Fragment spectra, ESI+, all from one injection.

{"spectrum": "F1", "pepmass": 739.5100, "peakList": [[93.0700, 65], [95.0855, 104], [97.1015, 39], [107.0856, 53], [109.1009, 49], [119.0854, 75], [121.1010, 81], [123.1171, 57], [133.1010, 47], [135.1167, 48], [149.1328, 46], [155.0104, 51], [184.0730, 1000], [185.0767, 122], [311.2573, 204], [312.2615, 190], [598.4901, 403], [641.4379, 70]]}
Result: Losses from the precursor: C2H8NO4P to 598.4901. By mass alone: 121.1010 C9H13+, 119.0854 C9H11+, 95.0855 C7H11+. Formula: undetermined. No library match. Eluted at 50.1 min.

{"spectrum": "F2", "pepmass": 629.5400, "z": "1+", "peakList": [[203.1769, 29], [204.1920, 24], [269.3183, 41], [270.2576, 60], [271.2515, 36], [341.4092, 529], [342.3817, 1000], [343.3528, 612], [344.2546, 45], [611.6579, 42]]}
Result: Tentative composition C41H71O4+. The selected precursor is its M+2 isotope peak. Eluted at 50.2 min.

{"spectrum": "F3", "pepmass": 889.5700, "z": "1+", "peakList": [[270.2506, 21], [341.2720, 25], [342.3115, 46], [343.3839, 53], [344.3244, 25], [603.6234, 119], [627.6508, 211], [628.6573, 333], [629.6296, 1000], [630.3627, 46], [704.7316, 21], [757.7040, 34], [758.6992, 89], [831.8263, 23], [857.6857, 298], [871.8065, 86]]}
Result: Tentative composition C47H84O13P+. The selected precursor is its M+2 isotope peak. Eluted at 50.2 min.

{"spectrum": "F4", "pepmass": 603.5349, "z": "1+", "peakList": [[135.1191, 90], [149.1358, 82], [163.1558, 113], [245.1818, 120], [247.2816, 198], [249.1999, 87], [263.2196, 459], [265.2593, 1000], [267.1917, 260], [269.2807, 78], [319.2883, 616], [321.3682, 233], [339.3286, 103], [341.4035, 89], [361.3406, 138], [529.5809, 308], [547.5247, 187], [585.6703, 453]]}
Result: Tentative composition C39H71O4+. Eluted at 50.4 min.

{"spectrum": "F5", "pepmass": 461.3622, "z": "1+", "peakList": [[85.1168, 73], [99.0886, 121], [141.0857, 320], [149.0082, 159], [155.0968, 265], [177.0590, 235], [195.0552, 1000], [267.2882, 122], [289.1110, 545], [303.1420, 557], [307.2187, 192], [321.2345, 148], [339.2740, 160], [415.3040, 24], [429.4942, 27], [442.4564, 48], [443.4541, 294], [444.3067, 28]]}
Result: The ion is C29H49O4+. This scan alone may not settle the call. Much of the strong signal is not assigned to this ion. Eluted at 50.5 min.

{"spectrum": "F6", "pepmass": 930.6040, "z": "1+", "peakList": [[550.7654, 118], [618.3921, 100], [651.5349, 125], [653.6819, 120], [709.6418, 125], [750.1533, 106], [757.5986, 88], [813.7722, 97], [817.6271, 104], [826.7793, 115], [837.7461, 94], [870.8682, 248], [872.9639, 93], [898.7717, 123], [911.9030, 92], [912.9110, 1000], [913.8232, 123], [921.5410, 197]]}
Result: Tentative composition C49H89NO13P+. Much of the strong signal is not assigned to this ion. Eluted at 50.8 min.

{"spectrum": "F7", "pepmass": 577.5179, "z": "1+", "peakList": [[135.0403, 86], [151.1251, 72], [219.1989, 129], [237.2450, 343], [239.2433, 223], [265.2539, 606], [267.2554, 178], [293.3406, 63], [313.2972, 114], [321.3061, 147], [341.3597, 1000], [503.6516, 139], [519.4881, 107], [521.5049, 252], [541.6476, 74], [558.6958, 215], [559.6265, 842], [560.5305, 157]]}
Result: Tentative composition C37H69O4+. Eluted at 50.9 min.

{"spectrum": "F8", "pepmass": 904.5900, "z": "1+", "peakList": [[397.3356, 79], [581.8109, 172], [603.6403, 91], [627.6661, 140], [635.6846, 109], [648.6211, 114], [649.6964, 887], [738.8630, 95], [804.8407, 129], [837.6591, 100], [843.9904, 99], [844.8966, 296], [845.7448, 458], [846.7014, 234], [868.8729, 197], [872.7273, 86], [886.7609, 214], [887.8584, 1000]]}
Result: Tentative composition C47H87NO13P+. Much of the strong signal is not assigned to this ion. Eluted at 51.0 min.

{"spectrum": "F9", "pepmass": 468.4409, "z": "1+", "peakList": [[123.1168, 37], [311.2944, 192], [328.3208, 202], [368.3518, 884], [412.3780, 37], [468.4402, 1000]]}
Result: Main product ions: 368.3518 C23H46NO2+, 328.3208 C20H42NO2+, 311.2944 C20H39O2+. Tentative composition C29H58NO3+. (p = 0.60). Eluted at 51.0 min.
Structure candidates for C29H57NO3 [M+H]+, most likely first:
- CCCCCCCCCCCCCCCCCC(=O)OCCN1C(C)(C)CC(O)CC1(C)C (0.46)
- none of these (0.54)

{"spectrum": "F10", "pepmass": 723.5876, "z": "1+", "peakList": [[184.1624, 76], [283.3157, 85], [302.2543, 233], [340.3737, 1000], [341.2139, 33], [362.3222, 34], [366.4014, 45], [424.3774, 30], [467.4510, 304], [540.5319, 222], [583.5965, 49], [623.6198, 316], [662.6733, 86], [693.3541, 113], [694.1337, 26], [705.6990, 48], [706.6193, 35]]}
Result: Tentative composition C42H79N2O7+. This scan alone may not settle the call. Much of the strong signal is not assigned to this ion. Eluted at 51.1 min.

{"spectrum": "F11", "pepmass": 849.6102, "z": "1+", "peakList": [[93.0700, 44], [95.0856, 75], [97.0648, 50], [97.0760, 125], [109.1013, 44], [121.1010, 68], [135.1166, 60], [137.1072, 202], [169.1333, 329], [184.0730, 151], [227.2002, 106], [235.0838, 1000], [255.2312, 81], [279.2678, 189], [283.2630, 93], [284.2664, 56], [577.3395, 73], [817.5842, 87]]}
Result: By mass alone: 137.1072 C8H13N2+, 97.0760 C5H9N2+, 95.0856 C7H11+. Formula: undetermined. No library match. Eluted at 51.2 min.

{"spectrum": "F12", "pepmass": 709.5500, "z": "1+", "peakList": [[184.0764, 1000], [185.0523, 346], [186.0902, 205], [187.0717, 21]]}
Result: A weak lead: PC 29:0, C37H74NO8P, [M+NH4]+. This scan alone may not settle the call. (p = 0.62). Eluted at 51.4 min.

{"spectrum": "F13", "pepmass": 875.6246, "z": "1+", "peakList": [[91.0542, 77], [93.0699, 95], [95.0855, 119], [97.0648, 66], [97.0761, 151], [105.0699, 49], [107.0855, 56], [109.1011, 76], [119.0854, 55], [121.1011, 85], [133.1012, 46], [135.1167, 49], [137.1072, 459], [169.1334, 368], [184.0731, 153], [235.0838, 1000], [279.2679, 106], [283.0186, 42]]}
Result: By mass alone: 137.1072 C8H13N2+, 97.0761 C5H9N2+, 95.0855 C7H11+. Formula: undetermined. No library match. Eluted at 51.5 min.

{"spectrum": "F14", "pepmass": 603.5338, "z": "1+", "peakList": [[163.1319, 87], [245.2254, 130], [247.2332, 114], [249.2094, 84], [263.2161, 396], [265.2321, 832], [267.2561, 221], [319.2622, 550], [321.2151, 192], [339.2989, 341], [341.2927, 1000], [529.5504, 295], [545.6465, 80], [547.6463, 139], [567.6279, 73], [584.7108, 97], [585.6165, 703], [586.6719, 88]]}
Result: Fragment formulas: 319.2622 C21H35O2+, 245.2254 C18H29+, 163.1319 C8H19O3+. Tentative composition C39H71O4+. Eluted at 51.5 min.

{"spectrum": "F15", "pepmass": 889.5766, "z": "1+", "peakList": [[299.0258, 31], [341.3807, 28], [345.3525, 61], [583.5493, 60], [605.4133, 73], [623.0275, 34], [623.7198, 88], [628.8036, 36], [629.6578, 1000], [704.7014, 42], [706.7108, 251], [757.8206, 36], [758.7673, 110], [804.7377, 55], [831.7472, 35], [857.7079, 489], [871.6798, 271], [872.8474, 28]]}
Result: Tentative composition C47H86O13P+. This scan alone may not settle the call. Much of the strong signal is not assigned to this ion. Eluted at 51.5 min.

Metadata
Sample origin: Homo sapiens
MS platform: LTQ Orbitrap Velos
Preparation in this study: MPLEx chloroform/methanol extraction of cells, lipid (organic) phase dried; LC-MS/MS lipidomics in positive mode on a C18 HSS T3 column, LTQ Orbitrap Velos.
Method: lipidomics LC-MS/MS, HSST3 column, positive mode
Material: primary lung fibroblasts
Treatment: mock infection (control)
Time: 48 h
Study: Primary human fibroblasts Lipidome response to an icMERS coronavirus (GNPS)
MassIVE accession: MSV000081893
